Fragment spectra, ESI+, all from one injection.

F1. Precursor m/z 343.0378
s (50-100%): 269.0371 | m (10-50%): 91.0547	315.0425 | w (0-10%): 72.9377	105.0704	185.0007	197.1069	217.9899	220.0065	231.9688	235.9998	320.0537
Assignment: Losses from the precursor: CO to 315.0425, C2H2O3 to 269.0371. By mass alone: 91.0547 C7H7+. Commonly read as 91.0547 (benzyl or tropylium), though other structures fit. tR 89 s.

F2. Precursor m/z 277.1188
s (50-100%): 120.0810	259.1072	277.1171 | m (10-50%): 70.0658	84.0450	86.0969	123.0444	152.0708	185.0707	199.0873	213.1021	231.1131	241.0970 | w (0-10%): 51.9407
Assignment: Losses from the precursor: 2 H2O to 241.0970, CH2O2 to 231.1131, CH2O2 + H2O to 213.1021. By mass alone: 152.0708 C8H10NO2+, 123.0444 C7H7O2+, 120.0810 C8H10N+, 86.0969 C5H12N+, 84.0450 C4H6NO+. Commonly read as 120.0810 (phenylalanine immonium), 86.0969 (leucine or isoleucine immonium), 84.0450 (glutamate or glutamine fragment), though other structures fit. tR 77 s.

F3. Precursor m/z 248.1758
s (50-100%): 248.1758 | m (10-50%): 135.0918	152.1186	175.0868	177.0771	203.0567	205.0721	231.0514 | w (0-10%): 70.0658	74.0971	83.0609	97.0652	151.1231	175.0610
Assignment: By mass alone: 152.1186 C8H14N3+, 151.1231 C9H15N2+, 135.0918 C8H11N2+, 97.0652 C6H9O+, 83.0609 C4H7N2+. tR 77 s.

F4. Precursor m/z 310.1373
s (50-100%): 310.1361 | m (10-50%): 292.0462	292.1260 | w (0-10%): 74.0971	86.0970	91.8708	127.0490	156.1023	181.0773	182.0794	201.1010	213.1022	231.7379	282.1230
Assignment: Ion formula C12H21N3NaO5+; adduct and structure open. A better scan would help confirm this. tR 85 s.

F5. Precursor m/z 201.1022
s (50-100%): 201.1023 [C12H13N2O+ (precursor)] | m (10-50%): 81.0453 [C4H5N2+]	86.0970 | w (0-10%): 115.0547	123.0555 [C6H7N2O+ loss of C6H6]	155.9746	156.0805 [C11H10N+ loss of CH3NO]	156.1022	159.0917	177.9564	183.0932
Assignment: Likely formula C12H12N2O ([M+H]+, ion C12H13N2O+). (p = 0.85). tR 88 s.
Ranked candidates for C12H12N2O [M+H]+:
- O=C(CCc1cnc[nH]1)c1ccccc1 (in silico) (16%)
- other (84%)

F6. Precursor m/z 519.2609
s (50-100%): 243.1127 [C14H15N2O2+] | m (10-50%): 74.0970 [C4H12N+]	136.0756 [C8H10NO+]	151.0498 [C7H7N2O2+]	152.0582 [C7H8N2O2+•]	187.1230 [C12H15N2+]	215.1181 [C13H15N2O+]	277.1551 [C15H21N2O3+] | w (0-10%): 86.0971 [C5H12N+]	107.0499 [C7H7O+]	171.1128 [C8H15N2O2+]	224.0550 [C10H10NO5+]	299.0671 [C15H11N2O5+]	341.0612
Assignment: Best ion formula, uncertain: C29H35N4O5+. (p = 0.51). tR 89 s.

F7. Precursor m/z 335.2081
s (50-100%): 221.1649 [C13H21N2O+] | m (10-50%): 74.0971 [C4H12N+]	91.0548 [C7H7+]	108.0812 [C7H10N+]	136.0759 [C8H10NO+]	178.1228 [C11H16NO+]	249.1594 [C14H21N2O2+ loss of C3H6N2O] | w (0-10%): 103.0544	193.1696 [C12H21N2+]	197.1077	269.0378	307.0099	315.0435	318.1822 [C17H24N3O3+ loss of NH3]
Assignment: Best ion formula, uncertain: C17H27N4O3+. (p = 0.76). tR 89 s.

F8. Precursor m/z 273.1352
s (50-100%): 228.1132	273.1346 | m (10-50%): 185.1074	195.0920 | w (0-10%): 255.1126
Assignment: Losses from the precursor: CH3NO to 228.1132. Formula candidates: C14H17N4O2+ (68% of fragment height). tR 81 s.

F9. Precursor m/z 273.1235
s (50-100%): 273.1231 [C15H17N2O3+ (precursor)] | m (10-50%): 141.0786	195.0920 [C13H11N2+ loss of C2H6O3]	237.1030 [C15H13N2O+ loss of 2 H2O]	255.1122 | w (0-10%): 70.0657 [C4H8N+]	74.0970	112.0762 [C6H10NO+]	121.0647 [C8H9O+]	126.0556 [C6H8NO2+]	140.0704 [C7H10NO2+]	169.0969 [C8H13N2O2+]	182.0845 [C12H10N2+•]	209.1070 [C14H13N2+ loss of CH2O2 + H2O]
Assignment: Best ion formula, uncertain: C15H17N2O3+. (p = 0.61). tR 86 s.
Ranked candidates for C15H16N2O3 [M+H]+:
- 4-(9H-Pyrido[3,4-b]indol-1-yl)-1,2,4-butanetriol, OCC(O)CC(O)c1nccc2c1[nH]c1ccccc12 (41%)
- other (59%)

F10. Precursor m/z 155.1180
s (50-100%): 155.1179 [C8H15N2O+ (precursor)] | m (10-50%): 86.0970 [C5H12N+ loss of C3H3NO]	98.0969 [C6H12N+ loss of C2H3NO]	127.1231 [C7H15N2+ loss of CO] | w (0-10%): 69.0705 [C5H9+ loss of C3H6N2O]	72.0450 [C3H6NO+ loss of C5H9N]	72.9378	84.0813 [C5H10N+ loss of C3H5NO]	90.9483	99.0557 [C4H7N2O+ loss of C4H8]	100.1125 [C6H14N+ loss of C2HNO]	112.0635	113.9640	131.9744
Assignment: Likely formula C8H14N2O ([M+H]+, ion C8H15N2O+). (p = 0.75). tR 88 s.

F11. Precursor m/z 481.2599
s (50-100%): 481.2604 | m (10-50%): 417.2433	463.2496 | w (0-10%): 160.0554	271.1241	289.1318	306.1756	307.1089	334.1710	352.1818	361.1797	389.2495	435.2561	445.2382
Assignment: Losses from the precursor: H2O to 463.2496, CH2O2 to 435.2561. tR 93 s.

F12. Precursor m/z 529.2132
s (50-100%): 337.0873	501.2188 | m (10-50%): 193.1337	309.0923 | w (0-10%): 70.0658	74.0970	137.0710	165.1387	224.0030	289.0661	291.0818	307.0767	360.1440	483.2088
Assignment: Losses from the precursor: CO to 501.2188. By mass alone: 165.1387 C10H17N2+, 137.0710 C7H9N2O+, 74.0970 C4H12N+. Formula candidates: C25H38ClN2O6S+ (90% of fragment height). tR 98 s.

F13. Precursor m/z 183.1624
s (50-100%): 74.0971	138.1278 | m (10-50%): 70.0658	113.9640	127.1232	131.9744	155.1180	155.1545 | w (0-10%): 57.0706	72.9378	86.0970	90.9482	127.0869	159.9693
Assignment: By mass alone: 155.1545 C9H19N2+, 138.1278 C9H16N+, 127.1232 C7H15N2+, 86.0970 C5H12N+. tR 96 s.

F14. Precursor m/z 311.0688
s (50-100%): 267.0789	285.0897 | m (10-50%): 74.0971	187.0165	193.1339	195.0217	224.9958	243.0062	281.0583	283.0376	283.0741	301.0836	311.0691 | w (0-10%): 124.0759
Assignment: Reads as iron adduct ion (FeC12H19N2O4+). (p = 0.77). tR 99 s.

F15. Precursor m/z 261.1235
s (50-100%): 120.0810 [C8H10N+]	187.1230 [C12H15N2+ loss of C2H2O3]	215.1179 [C13H15N2O+ loss of CH2O2] | m (10-50%): 70.0658 [C4H8N+]	86.0606 [C4H8NO+]	114.0552 [C5H8NO2+]	136.0757 [C8H10NO+]	160.1121 [C11H14N+]	243.1128 [C14H15N2O2+ loss of H2O]	261.1234 [C14H17N2O3+ (precursor)] | w (0-10%): 107.0495 [C7H7O+]	170.0690	170.0961 [C12H12N+ loss of C2H5NO3]	188.1070 [C12H14NO+ loss of C2H3NO2]
Assignment: [M+H]+ of C14H16N2O3; probably cyclo(-L-Phe-D-6-Hyp), O=C1C(Cc2ccccc2)N=C(O)C2(O)CCCN12 or a near isomer. Class: Carboxylic acids and derivatives. (p = 0.72). tR 87 s.
Ranked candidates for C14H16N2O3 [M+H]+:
- cyclo(Phe-4-Hyp), O=C1C(Cc2ccccc2)N=C(O)C2CC(O)CN12 (30%)
- cyclo(-L-Phe-D-6-Hyp), O=C1C(Cc2ccccc2)N=C(O)C2(O)CCCN12 (22%)
- O=C1NC(Cc2ccccc2)C(=O)N2CCC(O)C12 (8%)
- 3S-hydroxylcyclo(S-Pro-S-Phe), O=C1NC(Cc2ccccc2)C(=O)N2C(O)CCC12 (6%)
- other (34%)

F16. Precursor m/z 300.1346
s (50-100%): 70.0658 [C4H8N+]	157.0762 [C10H9N2+]	175.0867 [C10H11N2O+]	282.1238 [C16H16N3O2+ loss of H2O] | m (10-50%): 130.0654 [C9H8N+]	139.0867 [C7H11N2O+]	146.0601 [C9H8NO+]	155.0816 [C7H11N2O2+]	158.0601 [C10H8NO+]	167.0816 [C8H11N2O2+]	179.0817 [C9H11N2O2+]	185.0712 [C11H9N2O+]	254.1289 [C15H16N3O+ loss of CH2O2]	300.1344 [C16H18N3O3+ (precursor)]
Assignment: Tentatively O=C1C2CC3(O)c4ccccc4NC3N2C(=O)C2CCCN12 or a related isomer (C16H17N3O3, [M+H]+). Class: Indoles and derivatives. (p = 0.53). tR 94 s.
Ranked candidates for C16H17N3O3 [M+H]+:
- O=C1C2CC3(O)c4ccccc4NC3N2C(=O)C2CCCN12 (53%)
- other (47%)

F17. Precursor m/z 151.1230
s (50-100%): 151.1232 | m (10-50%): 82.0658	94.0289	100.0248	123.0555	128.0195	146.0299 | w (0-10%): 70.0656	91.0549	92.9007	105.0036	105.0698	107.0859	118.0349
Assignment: Ion formula C9H15N2+; adduct and structure open. Possibly formed in the source. tR 86 s.

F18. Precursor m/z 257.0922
s (50-100%): 146.0601 [C9H8NO+] | m (10-50%): 86.0606 [C4H8NO+]	120.0810 [C8H10N+]	213.1023 [C13H13N2O+ loss of CO2]	231.1125	241.0972 | w (0-10%): 84.0449 [C4H6NO+]	91.0547 [C7H7+]	107.0497 [C7H7O+]	125.0710 [C6H9N2O+]	153.0662 [C7H9N2O2+]	185.1082	186.0916 [C12H12NO+ loss of C2HNO2]	203.1183
Assignment: Best ion formula, uncertain: C14H13N2O3+. (p = 0.56). tR 82 s.

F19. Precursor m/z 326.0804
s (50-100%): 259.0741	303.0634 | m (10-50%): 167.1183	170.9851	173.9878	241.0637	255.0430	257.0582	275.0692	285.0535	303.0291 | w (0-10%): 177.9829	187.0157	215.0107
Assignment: Reads as iron adduct ion (FeC12H20N3O4+). (p = 0.77). tR 77 s.

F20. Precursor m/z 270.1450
s (50-100%): 86.0969 [C5H12N+]	156.1020 [C8H14NO2+] | m (10-50%): 70.0658 [C4H8N+]	84.0812 [C5H10N+]	87.0557 [C3H7N2O+]	130.0652 [C9H8N+]	141.1022 [C7H13N2O+]	158.0605 [C10H8NO+]	225.1602	242.1864 | w (0-10%): 88.0398 [C3H6NO2+]	112.0762 [C6H10NO+]	128.1065 [C7H14NO+]	225.1020
Assignment: Best ion formula, uncertain: C12H20N3O4+. (p = 0.51). tR 84 s.

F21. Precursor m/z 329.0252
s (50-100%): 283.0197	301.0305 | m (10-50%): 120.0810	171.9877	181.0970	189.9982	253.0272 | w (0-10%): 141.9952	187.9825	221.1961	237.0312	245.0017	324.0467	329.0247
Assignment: Losses from the precursor: CO to 301.0305, CH2O2 to 283.0197. Formula candidates: C11H9N2O10+ (48% of fragment height). Top candidate: [M+H]+ of C11H8N2O10. Under C11H9N2O10+: fragments: 301.0305 C10H9N2O9+, 283.0197 C10H7N2O8+, 189.9982 C5H4NO7+. tR 77 s.

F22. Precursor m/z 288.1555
s (50-100%): 60.0451 [C2H6NO+]	130.0653 [C9H8N+] | m (10-50%): 86.0970 [C5H12N+]	105.0663 [C3H9N2O2+]	156.1022 [C8H14NO2+] | w (0-10%): 70.0658 [C4H8N+]	215.1174
Assignment: Best ion formula, uncertain: C12H22N3O5+. This ion alone may not settle the call. (p = 0.75). tR 85 s.

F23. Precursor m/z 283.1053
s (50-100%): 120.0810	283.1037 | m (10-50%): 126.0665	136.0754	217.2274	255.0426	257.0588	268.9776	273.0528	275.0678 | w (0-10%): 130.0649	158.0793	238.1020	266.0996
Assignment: By mass alone: 130.0649 C9H8N+, 126.0665 C5H8N3O+, 120.0810 C8H10N+. Commonly read as 120.0810 (phenylalanine immonium), though other structures fit. tR 88 s.

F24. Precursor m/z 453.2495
s (50-100%): 211.1444 [C11H19N2O2+] | m (10-50%): 70.0658 [C4H8N+]	152.0583 [C7H8N2O2+•]	243.1125 [C14H15N2O2+] | w (0-10%): 86.0967 [C5H12N+]	183.1485	186.9486	187.1232 [C12H15N2+]	215.1174 [C13H15N2O+]	286.8365	303.3276
Assignment: Best ion formula, uncertain: C25H33N4O4+. (p = 0.77). tR 89 s.

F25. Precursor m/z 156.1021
s (50-100%): 86.0970 [C5H12N+ loss of C3H2O2] | m (10-50%): 69.0705 [C5H9+ loss of C3H5NO2] | w (0-10%): 83.0861 [C6H11+ loss of C2H3NO2]	88.0399 [C3H6NO2+ loss of C5H8]	93.0704 [C7H9+ loss of CH5NO2]	100.0398 [C4H6NO2+ loss of C4H8]	111.0808 [C7H11O+ loss of CH3NO]	139.0756 [C8H11O2+ loss of NH3]	156.1024 [C8H14NO2+ (precursor)]
Assignment: Likely formula C8H13NO2 ([M+H]+, ion C8H14NO2+). (p = 0.86). tR 97 s.
Ranked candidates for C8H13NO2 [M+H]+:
- 2-butan-2-yl-3-hydroxy-1,2-dihydropyrrol-5-one, CCC(C)C1NC(=O)C=C1O (8%)
- 3-hydroxy-2-(2-methylpropyl)-1,2-dihydropyrrol-5-one, CC(C)CC1NC(=O)C=C1O (5%)
- other (87%)

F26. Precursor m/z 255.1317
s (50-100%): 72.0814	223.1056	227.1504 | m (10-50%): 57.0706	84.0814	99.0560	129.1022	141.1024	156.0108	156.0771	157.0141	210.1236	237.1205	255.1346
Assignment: Losses from the precursor: H2O to 237.1205, CH4O to 223.1056. By mass alone: 141.1024 C7H13N2O+, 129.1022 C6H13N2O+, 84.0814 C5H10N+. Commonly read as 84.0814 (lysine or pipecolate immonium), though other structures fit. tR 86 s.

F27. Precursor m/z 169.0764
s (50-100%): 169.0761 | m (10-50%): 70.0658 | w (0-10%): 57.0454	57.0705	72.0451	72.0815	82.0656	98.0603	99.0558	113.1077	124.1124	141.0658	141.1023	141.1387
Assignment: Best ion formula, uncertain: C11H9N2+. This spectrum alone may not be enough to confirm it. tR 97 s.

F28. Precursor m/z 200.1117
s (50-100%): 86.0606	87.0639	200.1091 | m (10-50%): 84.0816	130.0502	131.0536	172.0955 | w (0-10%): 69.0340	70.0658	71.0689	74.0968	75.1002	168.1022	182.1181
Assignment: By mass alone: 86.0606 C4H8NO+, 74.0968 C4H12N+. tR 81 s.

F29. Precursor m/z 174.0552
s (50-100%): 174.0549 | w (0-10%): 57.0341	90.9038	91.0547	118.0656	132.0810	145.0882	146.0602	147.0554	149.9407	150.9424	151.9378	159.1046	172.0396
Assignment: Best ion formula, uncertain: C10H8NO2+. tR 77 s.

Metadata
Sample origin: Bacillus subtilis
This injection: treatment: sulfadimethoxine
Project: ChemProp2-Xenobiotic Metabolism
Repository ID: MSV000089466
